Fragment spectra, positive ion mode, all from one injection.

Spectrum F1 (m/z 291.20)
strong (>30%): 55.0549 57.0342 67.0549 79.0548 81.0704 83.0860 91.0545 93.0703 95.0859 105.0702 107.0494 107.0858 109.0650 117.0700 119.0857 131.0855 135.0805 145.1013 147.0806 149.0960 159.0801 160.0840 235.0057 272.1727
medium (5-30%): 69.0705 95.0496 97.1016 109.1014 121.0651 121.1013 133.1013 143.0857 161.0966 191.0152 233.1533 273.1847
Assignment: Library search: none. No confident formula. Fragments with one fitting formula: 97.1016 C7H13+, 91.0545 C7H7+, 83.0860 C6H11+, 81.0704 C6H9+, 79.0548 C6H7+, 69.0705 C5H9+, 67.0549 C5H7+. Possible markers: 91.0545 (benzyl or tropylium). It comes off at 4.3 min.

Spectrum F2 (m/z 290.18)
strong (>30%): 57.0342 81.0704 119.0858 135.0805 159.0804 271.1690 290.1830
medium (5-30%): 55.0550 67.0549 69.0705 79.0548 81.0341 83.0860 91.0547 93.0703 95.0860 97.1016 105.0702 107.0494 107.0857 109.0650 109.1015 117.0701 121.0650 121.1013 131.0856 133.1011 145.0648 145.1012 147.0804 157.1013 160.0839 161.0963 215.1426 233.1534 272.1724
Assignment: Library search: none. No confident formula. Fragments with one fitting formula: 109.1015 C8H13+, 97.1016 C7H13+, 95.0860 C7H11+, 83.0860 C6H11+, 81.0704 C6H9+, 81.0341 C5H5O+, 79.0548 C6H7+, 69.0705 C5H9+, 67.0549 C5H7+. It comes off at 4.3 min.

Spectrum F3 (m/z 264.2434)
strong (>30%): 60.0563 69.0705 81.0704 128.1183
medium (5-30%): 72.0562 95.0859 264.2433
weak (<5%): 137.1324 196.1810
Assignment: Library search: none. No confident formula. Fragments with one fitting formula: 128.1183 C6H14N3+, 95.0859 C7H11+, 81.0704 C6H9+, 72.0562 C2H6N3+, 69.0705 C5H9+. It comes off at 4.3 min.

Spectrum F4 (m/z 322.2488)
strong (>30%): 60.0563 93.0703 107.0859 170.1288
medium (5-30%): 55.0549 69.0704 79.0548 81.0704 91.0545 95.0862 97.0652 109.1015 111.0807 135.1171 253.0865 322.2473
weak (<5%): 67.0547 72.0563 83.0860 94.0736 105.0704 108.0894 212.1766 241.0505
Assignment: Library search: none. No confident formula. Fragments with one fitting formula: 170.1288 C8H16N3O+, 135.1171 C10H15+, 111.0807 C7H11O+, 109.1015 C8H13+, 107.0859 C8H11+, 97.0652 C6H9O+, 95.0862 C7H11+, 93.0703 C7H9+, 91.0545 C7H7+, 81.0704 C6H9+, 79.0548 C6H7+, 69.0704 C5H9+. It comes off at 4.3 min.

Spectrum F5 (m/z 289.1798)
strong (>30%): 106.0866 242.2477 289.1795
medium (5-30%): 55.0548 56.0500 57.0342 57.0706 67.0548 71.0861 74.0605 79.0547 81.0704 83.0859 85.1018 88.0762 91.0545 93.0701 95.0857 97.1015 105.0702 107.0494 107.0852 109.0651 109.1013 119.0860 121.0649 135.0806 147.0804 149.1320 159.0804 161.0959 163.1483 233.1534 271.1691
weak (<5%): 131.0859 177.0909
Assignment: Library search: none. No confident formula. Fragments with one fitting formula: 163.1483 C12H19+, 135.0806 C9H11O+, 131.0859 C10H11+, 121.0649 C8H9O+, 119.0860 C9H11+, 109.1013 C8H13+, 109.0651 C7H9O+, 107.0494 C7H7O+, 105.0702 C8H9+, 97.1015 C7H13+, 95.0857 C7H11+, 93.0701 C7H9+, 91.0545 C7H7+, 88.0762 C4H10NO+, 85.1018 C6H13+, 83.0859 C6H11+, 81.0704 C6H9+, 79.0547 C6H7+, 74.0605 C3H8NO+, 71.0861 C5H11+, 67.0548 C5H7+, 56.0500 C3H6N+, 55.0548 C4H7+. It comes off at 4.3 min.

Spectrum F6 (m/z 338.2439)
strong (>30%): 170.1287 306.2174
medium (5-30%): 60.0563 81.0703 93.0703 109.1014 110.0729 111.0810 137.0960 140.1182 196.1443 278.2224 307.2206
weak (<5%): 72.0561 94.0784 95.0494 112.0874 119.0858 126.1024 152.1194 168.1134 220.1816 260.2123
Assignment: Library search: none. No confident formula. Fragments with one fitting formula: 170.1287 C8H16N3O+, 140.1182 C7H14N3+, 137.0960 C9H13O+, 111.0810 C7H11O+, 109.1014 C8H13+, 93.0703 C7H9+, 81.0703 C6H9+. It comes off at 4.4 min.

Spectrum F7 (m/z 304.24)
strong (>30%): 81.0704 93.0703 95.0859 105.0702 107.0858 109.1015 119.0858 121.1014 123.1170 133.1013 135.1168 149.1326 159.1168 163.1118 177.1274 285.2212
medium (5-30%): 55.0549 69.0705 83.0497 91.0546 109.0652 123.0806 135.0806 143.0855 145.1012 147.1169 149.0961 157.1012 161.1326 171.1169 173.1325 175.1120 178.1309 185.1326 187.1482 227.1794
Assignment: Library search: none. No confident formula. Fragments with one fitting formula: 173.1325 C13H17+, 171.1169 C13H15+, 163.1118 C11H15O+, 161.1326 C12H17+, 159.1168 C12H15+, 157.1012 C12H13+, 149.1326 C11H17+, 149.0961 C10H13O+, 147.1169 C11H15+, 145.1012 C11H13+, 143.0855 C11H11+, 135.1168 C10H15+, 135.0806 C9H11O+, 133.1013 C10H13+, 123.1170 C9H15+, 123.0806 C8H11O+, 119.0858 C9H11+, 109.1015 C8H13+, 109.0652 C7H9O+, 107.0858 C8H11+, 105.0702 C8H9+, 95.0859 C7H11+, 93.0703 C7H9+, 91.0546 C7H7+, 83.0497 C5H7O+, 81.0704 C6H9+, 69.0705 C5H9+. Possible markers: 91.0546 (benzyl or tropylium). It comes off at 4.4 min.

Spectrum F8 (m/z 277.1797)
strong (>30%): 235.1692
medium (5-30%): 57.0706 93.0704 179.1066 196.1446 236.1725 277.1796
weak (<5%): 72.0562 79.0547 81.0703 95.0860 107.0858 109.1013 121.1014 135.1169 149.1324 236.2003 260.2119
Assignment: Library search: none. No confident formula. Fragments with one fitting formula: 93.0704 C7H9+, 57.0706 C4H9+. It comes off at 4.4 min.

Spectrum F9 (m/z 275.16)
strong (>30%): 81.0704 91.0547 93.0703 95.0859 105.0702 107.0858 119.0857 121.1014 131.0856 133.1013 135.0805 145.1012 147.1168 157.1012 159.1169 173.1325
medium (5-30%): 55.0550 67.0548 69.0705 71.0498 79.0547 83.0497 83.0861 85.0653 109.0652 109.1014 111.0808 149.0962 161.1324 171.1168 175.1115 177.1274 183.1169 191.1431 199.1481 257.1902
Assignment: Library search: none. No confident formula. Fragments with one fitting formula: 161.1324 C12H17+, 149.0962 C10H13O+, 147.1168 C11H15+, 135.0805 C9H11O+, 133.1013 C10H13+, 119.0857 C9H11+, 111.0808 C7H11O+, 109.1014 C8H13+, 109.0652 C7H9O+, 107.0858 C8H11+, 95.0859 C7H11+, 93.0703 C7H9+, 91.0547 C7H7+, 85.0653 C5H9O+, 83.0861 C6H11+, 83.0497 C5H7O+, 81.0704 C6H9+, 79.0547 C6H7+, 71.0498 C4H7O+, 69.0705 C5H9+, 67.0548 C5H7+. Possible markers: 91.0547 (benzyl or tropylium). It comes off at 4.4 min.

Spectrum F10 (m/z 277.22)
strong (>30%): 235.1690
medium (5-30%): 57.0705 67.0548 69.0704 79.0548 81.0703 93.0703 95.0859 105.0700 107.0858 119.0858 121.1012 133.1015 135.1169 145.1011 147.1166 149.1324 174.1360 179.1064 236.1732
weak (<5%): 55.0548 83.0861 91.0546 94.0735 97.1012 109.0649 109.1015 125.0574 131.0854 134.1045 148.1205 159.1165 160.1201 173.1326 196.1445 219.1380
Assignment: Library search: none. No confident formula. Fragments with one fitting formula: 69.0704 C5H9+, 67.0548 C5H7+, 57.0705 C4H9+. It comes off at 4.4 min.

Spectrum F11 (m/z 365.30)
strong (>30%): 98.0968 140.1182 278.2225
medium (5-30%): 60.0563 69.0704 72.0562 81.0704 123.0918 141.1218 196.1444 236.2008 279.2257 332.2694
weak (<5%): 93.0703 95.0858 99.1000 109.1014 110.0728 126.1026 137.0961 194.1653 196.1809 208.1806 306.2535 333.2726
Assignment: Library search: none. No confident formula. Fragments with one fitting formula: 140.1182 C7H14N3+, 123.0918 C7H11N2+, 98.0968 C6H12N+, 81.0704 C6H9+, 72.0562 C2H6N3+, 69.0704 C5H9+. It comes off at 4.4 min.

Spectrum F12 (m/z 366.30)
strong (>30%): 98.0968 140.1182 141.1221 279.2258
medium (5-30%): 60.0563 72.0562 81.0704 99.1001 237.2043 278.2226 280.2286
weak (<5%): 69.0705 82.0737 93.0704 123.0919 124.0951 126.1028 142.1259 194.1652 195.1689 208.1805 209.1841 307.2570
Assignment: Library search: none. No confident formula. Fragments with one fitting formula: 140.1182 C7H14N3+, 98.0968 C6H12N+, 81.0704 C6H9+, 72.0562 C2H6N3+. It comes off at 4.4 min.

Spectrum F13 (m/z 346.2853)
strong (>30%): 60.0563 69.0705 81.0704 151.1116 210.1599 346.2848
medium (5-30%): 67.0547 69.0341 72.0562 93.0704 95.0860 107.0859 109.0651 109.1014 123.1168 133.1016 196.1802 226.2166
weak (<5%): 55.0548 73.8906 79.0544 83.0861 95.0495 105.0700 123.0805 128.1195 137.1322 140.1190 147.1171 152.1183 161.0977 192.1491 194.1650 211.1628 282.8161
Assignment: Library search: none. No confident formula. Fragments with one fitting formula: 151.1116 C10H15O+, 133.1016 C10H13+, 123.1168 C9H15+, 123.0805 C8H11O+, 109.1014 C8H13+, 109.0651 C7H9O+, 107.0859 C8H11+, 105.0700 C8H9+, 95.0860 C7H11+, 95.0495 C6H7O+, 93.0704 C7H9+, 81.0704 C6H9+, 72.0562 C2H6N3+, 69.0705 C5H9+, 69.0341 C4H5O+, 67.0547 C5H7+. It comes off at 4.4 min.

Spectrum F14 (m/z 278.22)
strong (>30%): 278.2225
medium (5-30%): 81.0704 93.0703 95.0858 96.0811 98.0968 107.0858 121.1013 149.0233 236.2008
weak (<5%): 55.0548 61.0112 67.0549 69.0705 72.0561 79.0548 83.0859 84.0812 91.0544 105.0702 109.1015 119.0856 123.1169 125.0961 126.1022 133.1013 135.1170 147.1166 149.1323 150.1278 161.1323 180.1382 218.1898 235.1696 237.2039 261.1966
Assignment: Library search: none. No confident formula. Fragments with one fitting formula: 125.0961 C8H13O+, 123.1169 C9H15+, 109.1015 C8H13+, 98.0968 C6H12N+, 96.0811 C6H10N+, 95.0858 C7H11+, 84.0812 C5H10N+, 83.0859 C6H11+, 81.0704 C6H9+, 72.0561 C2H6N3+, 69.0705 C5H9+, 67.0549 C5H7+, 55.0548 C4H7+. It comes off at 4.4 min.

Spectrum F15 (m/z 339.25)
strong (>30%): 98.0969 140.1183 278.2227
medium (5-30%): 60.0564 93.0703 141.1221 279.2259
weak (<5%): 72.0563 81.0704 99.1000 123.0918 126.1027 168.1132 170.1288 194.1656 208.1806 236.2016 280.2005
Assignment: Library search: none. No confident formula. Fragments with one fitting formula: 140.1183 C7H14N3+, 98.0969 C6H12N+, 93.0703 C7H9+. It comes off at 4.4 min.

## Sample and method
Organism: Euphorbiaceae
MS platform: Q-Exactive Plus
Study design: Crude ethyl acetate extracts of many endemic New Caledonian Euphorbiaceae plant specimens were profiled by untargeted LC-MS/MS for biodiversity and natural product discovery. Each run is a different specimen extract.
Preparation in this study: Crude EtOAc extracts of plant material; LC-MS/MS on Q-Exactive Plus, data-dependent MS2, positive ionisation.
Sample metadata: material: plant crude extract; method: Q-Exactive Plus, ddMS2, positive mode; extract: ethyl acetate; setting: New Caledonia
Project: New Caledonian Euphorbiaceae part2
